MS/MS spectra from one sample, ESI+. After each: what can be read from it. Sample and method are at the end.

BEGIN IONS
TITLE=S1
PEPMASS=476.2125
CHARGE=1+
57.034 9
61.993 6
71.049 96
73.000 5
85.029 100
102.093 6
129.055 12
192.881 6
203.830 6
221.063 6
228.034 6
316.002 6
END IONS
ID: Tentatively C=CCc1ccc(OC2OC(COC3OC(C)C(O)C(O)C3O)C(O)C(O)C2O)c(O)c1 or a related isomer (C21H30O11, [M+NH4]+). Class: Organooxygen compounds. (p = 0.52). Observed at 131 s.
Chance of each structure for C21H30O11 [M+NH4]+: C=CCc1ccc(OC2OC(COC3OC(C)C(O)C(O)C3O)C(O)C(O)C2O)c(O)c1 (10%); C=CCc1ccc(O)c(OC2OC(COC3OC(C)C(O)C(O)C3O)C(O)C(O)C2O)c1 (7%); not listed (83%)
Peak formulas, by exact mass: 129.055 C6H9O3+; 85.029 C4H5O2+; 71.049 C4H7O+; 57.034 C3H5O+

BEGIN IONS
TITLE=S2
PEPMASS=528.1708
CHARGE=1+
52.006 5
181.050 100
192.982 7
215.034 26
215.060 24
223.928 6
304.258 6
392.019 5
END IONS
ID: Tentatively COc1cc(C(=O)O)ccc1OC1OC(COC(=O)c2cc(OC)c(O)c(OC)c2)C(O)C(O)C1O or a related isomer (C23H26O13, [M+NH4]+). Class: Tannins. (p = 0.51). Observed at 149 s.
Peak formulas, by exact mass: 215.034 C12H7O4+; 192.982 CH5O11+; 181.050 C9H9O4+

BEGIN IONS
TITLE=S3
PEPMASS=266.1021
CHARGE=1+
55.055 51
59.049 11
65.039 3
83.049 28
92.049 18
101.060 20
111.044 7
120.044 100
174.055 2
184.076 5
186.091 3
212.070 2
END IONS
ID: Likely 2-(5-carboxypentanoylamino)benzoic acid, O=C(O)CCCCC(=O)Nc1ccccc1C(=O)O (C13H15NO5, [M+H]+). Class: Benzene and substituted derivatives. (p = 0.72). Observed at 181 s.
Chance of each structure for C13H15NO5 [M+H]+: 2-(5-carboxypentanoylamino)benzoic acid, O=C(O)CCCCC(=O)Nc1ccccc1C(=O)O (72%); not listed (28%)
Peak formulas, by exact mass: 184.076 C12H10NO+ loss of CH6O4; 120.044 C7H6NO+; 111.044 C6H7O2+; 101.060 C5H9O2+ (*CCCCC(=O)O); 92.049 C6H6N+; 83.049 C5H7O+; 59.049 C3H7O+; 55.055 C4H7+

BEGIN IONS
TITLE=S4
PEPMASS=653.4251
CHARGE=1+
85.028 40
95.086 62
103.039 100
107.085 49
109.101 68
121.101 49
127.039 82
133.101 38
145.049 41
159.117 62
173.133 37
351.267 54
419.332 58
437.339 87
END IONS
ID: Tentatively CC(O)(CC(=O)O)CC(=O)OC1C(O)CC2(C)C3=C(CCC2C1(C)C)C1(C)CCC(C(CO)CCC(O)C(C)(C)O)C1(C)C(O)C3 or a related isomer (C36H60O10, [M+H]+). (p = 0.50). Observed at 337 s.
Peak formulas, by exact mass: 351.267 C25H35O+; 173.133 C13H17+; 159.117 C12H15+; 145.049 C6H9O4+; 133.101 C10H13+; 127.039 C6H7O3+; 121.101 C9H13+; 109.101 C8H13+; 107.085 C8H11+; 103.039 C4H7O3+; 95.086 C7H11+; 85.028 C4H5O2+

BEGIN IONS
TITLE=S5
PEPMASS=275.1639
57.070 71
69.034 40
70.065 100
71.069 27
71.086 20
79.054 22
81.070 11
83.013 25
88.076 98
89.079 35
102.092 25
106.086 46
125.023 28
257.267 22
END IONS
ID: Fragments with one fitting formula: 125.023 C6H5O3+, 102.092 C5H12NO+, 88.076 C4H10NO+, 83.013 C4H3O2+, 81.070 C6H9+, 79.054 C6H7+, 71.086 C5H11+, 70.065 C4H8N+, 69.034 C4H5O+, 57.070 C4H9+. Possible markers: 70.065 (proline immonium). Observed at 402 s.

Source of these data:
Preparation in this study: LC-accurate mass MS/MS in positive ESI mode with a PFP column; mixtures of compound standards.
Sample: material: mixture of reference compounds (metabolites and exposome chemicals); method: positive ESI, PFP column; run type: standard
Study: 2022 CASMI Contest - Raw Data
Keywords: CASMI Metabolomics
